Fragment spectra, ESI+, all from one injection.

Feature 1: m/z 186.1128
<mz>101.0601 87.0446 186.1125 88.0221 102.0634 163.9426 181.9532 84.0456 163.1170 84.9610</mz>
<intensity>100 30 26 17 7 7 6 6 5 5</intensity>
<label>"C5H9O2+ (C4H7NO lost)" "C4H7O2+ (C5H9NO lost)" "C9H16NO3+ precursor" "" "" "" "" "" "" ""</label>
What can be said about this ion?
Best ion formula, uncertain: C9H16NO3+. Retention 180 s.

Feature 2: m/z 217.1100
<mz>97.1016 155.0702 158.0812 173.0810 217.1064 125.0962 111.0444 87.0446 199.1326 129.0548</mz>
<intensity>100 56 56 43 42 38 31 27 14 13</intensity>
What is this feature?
Low-mass fragments fit 97.1016 C7H13+. Retention 180 s.

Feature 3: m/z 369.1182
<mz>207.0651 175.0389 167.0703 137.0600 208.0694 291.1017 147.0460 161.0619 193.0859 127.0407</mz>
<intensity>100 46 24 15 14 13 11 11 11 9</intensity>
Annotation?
Precursor loses C6H10O5 to 207.0651, C6H8O6 to 193.0859. Retention 181 s.

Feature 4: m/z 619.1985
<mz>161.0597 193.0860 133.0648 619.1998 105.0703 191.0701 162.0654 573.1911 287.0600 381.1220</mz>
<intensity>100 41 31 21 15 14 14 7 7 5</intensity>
<label>"C10H9O2+" "C11H13O3+" "C9H9O+" "C28H36NaO14+ precursor" "C8H9+" "C11H11O3+" "" "" "" ""</label>
Which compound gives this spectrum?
Ion C28H36NaO14+, likely [M+Na]+ of C28H36O14; structure open. Retention 181 s.

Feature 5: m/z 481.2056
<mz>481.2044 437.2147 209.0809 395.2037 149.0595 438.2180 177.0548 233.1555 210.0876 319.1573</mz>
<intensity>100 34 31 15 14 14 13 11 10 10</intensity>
<label>"C22H34NaO10+ precursor" "C21H34NaO8+ (CO2 lost)" "C11H13O4+" "C19H32NaO7+ (C3H2O3 lost)" "C9H9O2+" "" "C10H9O3+" "" "" ""</label>
Annotation?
Best ion formula, uncertain: C22H34NaO10+. This scan alone may not settle the call. Retention 182 s.

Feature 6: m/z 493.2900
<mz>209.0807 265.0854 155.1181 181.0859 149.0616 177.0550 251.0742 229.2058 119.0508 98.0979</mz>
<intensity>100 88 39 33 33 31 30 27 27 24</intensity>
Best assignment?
No annotation. Retention 182 s.

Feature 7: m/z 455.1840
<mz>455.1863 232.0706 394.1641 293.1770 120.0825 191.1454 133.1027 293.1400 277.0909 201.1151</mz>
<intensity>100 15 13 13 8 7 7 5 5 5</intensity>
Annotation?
Not annotated. Retention 182 s.

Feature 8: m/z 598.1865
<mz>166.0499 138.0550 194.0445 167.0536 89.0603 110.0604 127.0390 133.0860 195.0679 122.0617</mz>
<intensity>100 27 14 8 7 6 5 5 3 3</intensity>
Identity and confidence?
Low-mass fragments fit 110.0604 C6H8NO+, 89.0603 C4H9O2+. Retention 183 s.

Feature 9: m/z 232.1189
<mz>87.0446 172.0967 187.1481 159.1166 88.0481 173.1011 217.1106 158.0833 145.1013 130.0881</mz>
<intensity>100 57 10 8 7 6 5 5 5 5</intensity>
<label>"C4H7O2+" "C8H14NO3+ (C2H4O2 lost)" "" "" "" "" "" "" "" ""</label>
Best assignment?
Ion C10H18NO5+, likely [M+H]+ of C10H17NO5; structure open. This scan alone may not settle the call. Retention 184 s.
Ranked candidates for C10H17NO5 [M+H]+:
  0.13 2-[acetyl(2-acetyloxyethyl)amino]ethyl acetate, CC(=O)OCCN(CCOC(C)=O)C(C)=O
  0.87 something else

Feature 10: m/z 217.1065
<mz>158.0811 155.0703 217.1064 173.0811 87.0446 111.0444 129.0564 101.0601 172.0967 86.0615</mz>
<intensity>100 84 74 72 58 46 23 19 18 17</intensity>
<label>"" "C8H11O3+ (C2H6O2 lost)" "C10H17O5+ precursor" "C8H13O4+ (C2H4O lost)" "C4H7O2+" "C6H7O2+" "" "C5H9O2+" "" ""</label>
What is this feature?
Best ion formula, uncertain: C10H17O5+. Possibly formed in the source. Retention 186 s.

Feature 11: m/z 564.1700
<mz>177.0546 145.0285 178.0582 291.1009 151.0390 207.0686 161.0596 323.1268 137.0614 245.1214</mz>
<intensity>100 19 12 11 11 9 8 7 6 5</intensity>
<label>"C10H9O3+" "C9H5O2+" "" "" "C8H7O3+" "" "C10H9O2+" "" "" ""</label>
Identity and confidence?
Ion formula C26H30NO13+; adduct and structure open. This scan alone may not settle the call. Retention 187 s.

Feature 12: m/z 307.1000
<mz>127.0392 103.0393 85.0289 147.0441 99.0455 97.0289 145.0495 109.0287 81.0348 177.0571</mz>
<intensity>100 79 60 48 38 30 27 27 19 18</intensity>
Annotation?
Low-mass fragments fit 109.0287 C6H5O2+, 103.0393 C4H7O3+, 97.0289 C5H5O2+, 85.0289 C4H5O2+. Retention 187 s.

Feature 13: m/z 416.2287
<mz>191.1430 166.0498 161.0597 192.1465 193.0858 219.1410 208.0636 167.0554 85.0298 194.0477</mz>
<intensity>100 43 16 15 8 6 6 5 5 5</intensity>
<label>"C13H19O+" "C8H8NO3+" "C10H9O2+" "" "C11H13O3+" "" "" "" "" ""</label>
What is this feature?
Best ion formula, uncertain: C20H34NO8+. This spectrum alone may not be enough to confirm it. Retention 189 s.

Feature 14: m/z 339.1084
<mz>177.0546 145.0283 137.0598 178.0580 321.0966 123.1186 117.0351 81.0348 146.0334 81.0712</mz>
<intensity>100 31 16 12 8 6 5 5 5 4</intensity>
<label>"C10H9O3+" "C9H5O2+" "C8H9O2+" "" "C16H17O7+ (H2O lost)" "" "" "" "" ""</label>
Best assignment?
Best ion formula, uncertain: C16H19O8+. This scan alone may not settle the call. Retention 191 s.

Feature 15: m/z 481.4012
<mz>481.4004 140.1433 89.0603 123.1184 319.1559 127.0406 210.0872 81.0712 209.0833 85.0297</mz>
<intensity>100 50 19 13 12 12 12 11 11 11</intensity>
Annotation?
Best ion formula, uncertain: C28H53N2O4+. This scan alone may not settle the call. Retention 192 s.

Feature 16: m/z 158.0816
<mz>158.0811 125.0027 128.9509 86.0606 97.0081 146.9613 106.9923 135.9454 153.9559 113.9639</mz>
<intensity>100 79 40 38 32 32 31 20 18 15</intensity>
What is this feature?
Ion formula C7H12NO3+; adduct and structure open. Another ion of the same compound would help confirm this. Some main peaks are unassigned, so the spectrum may be mixed. Retention 192 s.

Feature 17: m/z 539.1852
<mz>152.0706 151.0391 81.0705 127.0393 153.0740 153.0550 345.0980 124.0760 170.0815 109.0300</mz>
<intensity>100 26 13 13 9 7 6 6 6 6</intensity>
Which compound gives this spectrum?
Low-mass fragments fit 153.0550 C8H9O3+, 127.0393 C6H7O3+, 124.0760 C7H10NO+, 81.0705 C6H9+. Retention 193 s.

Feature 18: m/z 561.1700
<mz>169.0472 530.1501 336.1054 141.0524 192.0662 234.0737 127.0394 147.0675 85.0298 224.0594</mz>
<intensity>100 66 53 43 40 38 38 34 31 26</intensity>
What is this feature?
Low-mass fragments fit 127.0394 C6H7O3+. Retention 194 s.

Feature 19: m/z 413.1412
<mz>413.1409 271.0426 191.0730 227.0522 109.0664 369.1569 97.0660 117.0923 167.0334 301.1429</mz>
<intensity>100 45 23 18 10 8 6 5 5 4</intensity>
<label>"C17H26NaO10+ precursor" "C9H12NaO8+" "" "C8H12NaO6+" "" "" "C6H9O+" "" "C8H7O4+" "C16H22NaO4+"</label>
What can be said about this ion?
Best ion formula, uncertain: C17H26NaO10+. This scan alone may not settle the call. Retention 194 s.

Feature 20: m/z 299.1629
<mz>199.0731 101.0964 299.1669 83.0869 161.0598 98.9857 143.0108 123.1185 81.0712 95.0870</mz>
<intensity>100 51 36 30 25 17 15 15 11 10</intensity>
<label>"C6H16O5P+" "C6H13O+" "" "" "" "" "C2H8O5P+" "" "" ""</label>
What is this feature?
[M+H]+ of C12H27O6P; probably Bis(2-butoxyethyl) hydrogen phosphate, CCCCOCCOP(=O)(O)OCCOCCCC or a near isomer. Class: Organic phosphoric acids and derivatives. This scan alone may not settle the call. Retention 194 s.
Ranked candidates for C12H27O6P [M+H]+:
  0.25 Bis(2-butoxyethyl) hydrogen phosphate, CCCCOCCOP(=O)(O)OCCOCCCC
  0.75 something else

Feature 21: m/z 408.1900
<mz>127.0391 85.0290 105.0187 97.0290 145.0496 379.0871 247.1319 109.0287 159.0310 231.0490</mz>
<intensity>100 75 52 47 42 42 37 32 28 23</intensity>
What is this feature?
Low-mass fragments fit 109.0287 C6H5O2+, 105.0187 C3H5O4+, 97.0290 C5H5O2+, 85.0290 C4H5O2+. Retention 195 s.

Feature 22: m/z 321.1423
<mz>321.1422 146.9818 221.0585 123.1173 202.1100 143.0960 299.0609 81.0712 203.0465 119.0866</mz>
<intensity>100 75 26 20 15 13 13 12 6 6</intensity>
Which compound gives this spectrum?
Low-mass fragments fit 123.1173 C9H15+, 119.0866 C9H11+. Retention 196 s.

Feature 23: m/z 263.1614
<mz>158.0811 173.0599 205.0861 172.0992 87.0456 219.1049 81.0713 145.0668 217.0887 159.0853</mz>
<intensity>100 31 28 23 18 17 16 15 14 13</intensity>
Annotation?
Best ion formula, uncertain: C11H23N2O5+. This scan alone may not settle the call. Some main peaks are unassigned, so the spectrum may be mixed. Retention 197 s.

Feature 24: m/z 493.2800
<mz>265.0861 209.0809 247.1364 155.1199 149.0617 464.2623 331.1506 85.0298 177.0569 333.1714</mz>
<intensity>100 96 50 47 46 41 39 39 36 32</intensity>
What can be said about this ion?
Unassigned. Retention 198 s.

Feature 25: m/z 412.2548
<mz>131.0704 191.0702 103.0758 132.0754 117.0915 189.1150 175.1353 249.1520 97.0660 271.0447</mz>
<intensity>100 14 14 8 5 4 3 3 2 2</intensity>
<label>"C6H11O3+" "C11H11O3+" "C5H11O2+" "" "C6H13O2+" "" "" "" "" ""</label>
What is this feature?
Ion C18H38NO9+, likely [M+NH4]+ of C18H34O9; structure open. Retention 199 s.

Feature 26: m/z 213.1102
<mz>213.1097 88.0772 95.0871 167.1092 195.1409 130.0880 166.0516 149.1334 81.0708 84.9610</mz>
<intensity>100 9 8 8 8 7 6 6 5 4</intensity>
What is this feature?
Best ion formula, uncertain: C9H18NaO4+. Another ion of the same compound would help confirm this. Retention 199 s.

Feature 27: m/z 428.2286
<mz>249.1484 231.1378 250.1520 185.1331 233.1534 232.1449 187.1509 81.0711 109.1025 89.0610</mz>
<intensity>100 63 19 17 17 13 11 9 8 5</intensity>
<label>"C15H21O3+" "C15H19O2+" "" "C14H17+" "C15H21O2+" "" "" "" "C8H13+" ""</label>
Best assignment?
Ion C21H34NO8+, likely [M+NH4]+ of C21H30O8; structure open. This scan alone may not settle the call. Retention 200 s.

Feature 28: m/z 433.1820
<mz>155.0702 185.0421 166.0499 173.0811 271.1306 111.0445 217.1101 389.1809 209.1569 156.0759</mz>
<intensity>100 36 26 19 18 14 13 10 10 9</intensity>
<label>"C8H11O3+" "C6H10NaO5+" "" "C8H13O4+" "C15H20NaO3+" "C6H7O2+" "" "" "" ""</label>
Identity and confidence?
Best ion formula, uncertain: C21H30NaO8+. Another ion of the same compound would help confirm this. Retention 200 s.

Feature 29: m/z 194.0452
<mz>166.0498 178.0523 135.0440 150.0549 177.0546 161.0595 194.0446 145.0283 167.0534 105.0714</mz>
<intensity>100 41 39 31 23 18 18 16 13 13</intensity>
<label>"C8H8NO3+ (CO lost)" "" "C8H7O2+ (CHNO2 lost)" "C8H8NO2+ (CO2 lost)" "" "" "C9H8NO4+ precursor" "" "" ""</label>
What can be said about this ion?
Ion formula C9H8NO4+; adduct and structure open. Retention 201 s.
Ranked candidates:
  0.30 DIMBOA, COc1ccc2c(c1)OC(O)C(=O)N2O as [M+H-H2O]+
  0.05 6-methoxy-2-oxo-1,3-benzoxazole-3-carbaldehyde, COc1ccc2c(c1)oc(=O)n2C=O as [M+H]+
  0.65 something else

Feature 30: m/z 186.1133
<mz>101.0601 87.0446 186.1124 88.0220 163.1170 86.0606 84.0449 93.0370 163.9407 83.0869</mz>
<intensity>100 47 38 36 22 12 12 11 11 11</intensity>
<label>"C5H9O2+ (C4H7NO lost)" "C4H7O2+ (C5H9NO lost)" "C9H16NO3+ precursor" "" "" "C4H8NO+" "C4H6NO+" "" "" ""</label>
What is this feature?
Best ion formula, uncertain: C9H16NO3+. Retention 202 s.

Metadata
Source: Zea mays
Acquired on: Q-Exactive
Health: infected
Method: Q-Exactive LC-MS/MS
Title: 3D-Maize I
Repository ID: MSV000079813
